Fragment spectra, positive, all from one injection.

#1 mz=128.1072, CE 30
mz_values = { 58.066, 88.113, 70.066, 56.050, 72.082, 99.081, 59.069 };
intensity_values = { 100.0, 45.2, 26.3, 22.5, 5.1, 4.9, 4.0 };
annotation = ["C3H8N+ (loss of C4H6O)", "", "C4H8N+ (loss of C3H6O)", "C3H6N+ (loss of C4H8O)", "C4H10N+ (loss of C3H4O)", "C6H11O+ (loss of CH3N)", ""]
Best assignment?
Ion C7H14NO+, likely [M+H]+ of C7H13NO; structure open. The spectrum may be mixed. Observed at 767 s.

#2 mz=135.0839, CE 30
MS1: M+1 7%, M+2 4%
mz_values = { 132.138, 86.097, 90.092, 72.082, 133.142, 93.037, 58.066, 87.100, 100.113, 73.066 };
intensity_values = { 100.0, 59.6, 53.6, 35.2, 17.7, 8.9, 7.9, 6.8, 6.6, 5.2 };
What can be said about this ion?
Unknown. Observed at 765 s.

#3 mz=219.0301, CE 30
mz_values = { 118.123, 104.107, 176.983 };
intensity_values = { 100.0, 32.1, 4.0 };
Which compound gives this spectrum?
No confident match or formula. The spectrum may be mixed. Observed at 766 s.

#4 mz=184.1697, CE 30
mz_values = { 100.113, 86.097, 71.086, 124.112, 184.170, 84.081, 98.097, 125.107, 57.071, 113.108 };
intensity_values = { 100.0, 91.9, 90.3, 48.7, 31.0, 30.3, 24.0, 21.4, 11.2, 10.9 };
annotation = ["C6H14N+ (loss of C5H8O)", "C5H12N+ (loss of C6H10O)", "C5H11+", "C8H14N+ (loss of C3H8O)", "precursor", "C5H10N+", "C6H12N+ (loss of C5H10O)", "", "C4H9+", ""]
What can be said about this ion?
Ion C11H22NO+, likely [M+H]+ of C11H21NO; structure open. The spectrum may be mixed. Observed at 767 s.

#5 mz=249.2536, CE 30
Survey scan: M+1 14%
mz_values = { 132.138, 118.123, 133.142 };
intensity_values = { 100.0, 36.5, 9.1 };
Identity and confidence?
Fragments with one fitting formula: 132.138 C7H18NO+, 118.123 C6H16NO+. Observed at 767 s.

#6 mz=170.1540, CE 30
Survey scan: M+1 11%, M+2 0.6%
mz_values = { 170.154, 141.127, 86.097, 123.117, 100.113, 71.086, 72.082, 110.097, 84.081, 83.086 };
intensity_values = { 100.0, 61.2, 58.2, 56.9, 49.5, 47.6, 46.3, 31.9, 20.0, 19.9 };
annotation = ["precursor", "C9H17O+ (loss of CH3N)", "C5H12N+ (loss of C5H8O)", "C9H15+ (loss of CH5NO)", "C6H14N+ (loss of C4H6O)", "C5H11+ (loss of C5H9NO)", "C4H10N+ (loss of C6H10O)", "C7H12N+ (loss of C3H8O)", "C5H10N+ (loss of C5H10O)", "C6H11+ (loss of C4H9NO)"]
Identity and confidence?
Ion C10H20NO+, likely [M+H]+ of C10H19NO; structure open. Observed at 766 s.

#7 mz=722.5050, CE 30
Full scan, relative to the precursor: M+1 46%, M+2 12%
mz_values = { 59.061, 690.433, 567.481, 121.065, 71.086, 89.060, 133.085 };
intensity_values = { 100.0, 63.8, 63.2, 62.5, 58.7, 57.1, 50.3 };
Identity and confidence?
Tentative composition C37H72NO12+. This spectrum alone may not be enough to confirm it. Observed at 766 s.

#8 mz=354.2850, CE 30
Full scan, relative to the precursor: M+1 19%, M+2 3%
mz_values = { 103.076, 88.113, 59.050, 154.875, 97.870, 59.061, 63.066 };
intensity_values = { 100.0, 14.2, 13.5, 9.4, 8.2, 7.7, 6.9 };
annotation = ["C5H11O2+", "", "C3H7O+", "", "", "", ""]
Identity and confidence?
Tentative composition C17H40NO6+. This scan alone may not settle the call. Observed at 765 s.

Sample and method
Source: Homo sapiens
MS platform: Thermo Q Exactive Orbitrap
Genotype: IFITM3 overexpression
Material: cultured cells
Strain: K562
This injection: group: K562 Oe-IFITM3; chromatography: Reversed phase; ACQUITY UPLC HSS T3 (150 x 2.1mm,1.8um)
Data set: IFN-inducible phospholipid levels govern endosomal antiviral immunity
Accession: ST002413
